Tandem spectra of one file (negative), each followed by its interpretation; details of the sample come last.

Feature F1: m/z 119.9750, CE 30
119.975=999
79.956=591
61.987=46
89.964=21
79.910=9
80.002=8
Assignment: C2H2NO3S-; most likely C2H3NO3S as [M-H]-. No structure assigned. Estimated probability 0.84. Retention 1.7 min.
Chance of each structure for C2H3NO3S [M-H]-: 0.11 cyanomethanesulfonic acid, N#CCS(=O)(=O)O; 0.04 oxirene-2-sulfonamide, NS(=O)(=O)C1=CO1; 0.85 not listed

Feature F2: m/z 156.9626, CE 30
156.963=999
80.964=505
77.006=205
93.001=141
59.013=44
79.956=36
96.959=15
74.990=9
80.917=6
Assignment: Mass differences fit SO3 to 77.006. Peaks explained: 93.001 C2H5O2S-, 80.964 HO3S-, 77.006 C2H5OS-, 59.013 C2H3O2-. Tentatively 1-hydroxy-2-sulfosulfanylethane, O=S(=O)(O)SCCO (C2H6O4S2, [M-H]-). Class: Organic sulfuric acids and derivatives. Estimated probability 0.68. Retention 1.8 min.
Chance of each structure for C2H6O4S2 [M-H]-: 0.68 1-hydroxy-2-sulfosulfanylethane, O=S(=O)(O)SCCO; 0.06 sulfosulfanyloxyethane, CCOSS(=O)(=O)O; 0.26 not listed

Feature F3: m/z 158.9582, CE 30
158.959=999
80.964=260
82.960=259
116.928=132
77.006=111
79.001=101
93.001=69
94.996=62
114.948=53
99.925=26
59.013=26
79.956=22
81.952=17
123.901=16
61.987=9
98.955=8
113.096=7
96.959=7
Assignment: Likely inorganic or metal-containing ion. Estimated probability 0.80. Retention 1.8 min.

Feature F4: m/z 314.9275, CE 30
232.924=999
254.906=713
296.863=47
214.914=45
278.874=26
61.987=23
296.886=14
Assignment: Likely inorganic or metal-containing ion. Estimated probability 0.80. Retention 1.8 min.

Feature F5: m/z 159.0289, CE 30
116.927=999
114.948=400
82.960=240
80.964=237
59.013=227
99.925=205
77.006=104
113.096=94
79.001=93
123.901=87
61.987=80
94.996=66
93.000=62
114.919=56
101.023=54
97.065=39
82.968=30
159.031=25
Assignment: Likely inorganic or metal-containing ion. Estimated probability 0.80. The spectrum may be mixed. Retention 1.9 min.

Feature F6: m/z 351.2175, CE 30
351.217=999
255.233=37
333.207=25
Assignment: Tentative composition C20H31O5-. Retention 2.0 min.

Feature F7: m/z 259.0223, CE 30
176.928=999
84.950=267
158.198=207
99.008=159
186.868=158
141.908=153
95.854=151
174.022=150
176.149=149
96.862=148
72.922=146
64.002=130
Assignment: Likely inorganic or metal-containing ion. Estimated probability 0.65. Retention 2.0 min.

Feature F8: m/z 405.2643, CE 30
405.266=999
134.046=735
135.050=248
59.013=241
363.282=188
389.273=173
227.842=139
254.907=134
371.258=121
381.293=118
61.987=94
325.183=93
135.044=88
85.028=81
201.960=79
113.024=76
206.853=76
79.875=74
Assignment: No formula scored well. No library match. Retention 2.1 min.

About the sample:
Organism: Mus musculus
Instrument: Thermo Q Exactive HF-X Orbitrap
Study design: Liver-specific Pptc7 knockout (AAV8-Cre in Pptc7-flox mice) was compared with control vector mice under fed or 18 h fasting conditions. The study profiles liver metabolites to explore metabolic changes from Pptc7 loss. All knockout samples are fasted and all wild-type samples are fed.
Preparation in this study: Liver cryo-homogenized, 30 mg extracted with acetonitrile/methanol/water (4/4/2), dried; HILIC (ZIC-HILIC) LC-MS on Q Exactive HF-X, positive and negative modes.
Sample metadata: material: Liver; treatment: fasting 18 h; genotype: hepatic Pptc7 knockout; extract: acetonitrile/methanol/water 4/4/2; method: HILIC negative mode
Dataset: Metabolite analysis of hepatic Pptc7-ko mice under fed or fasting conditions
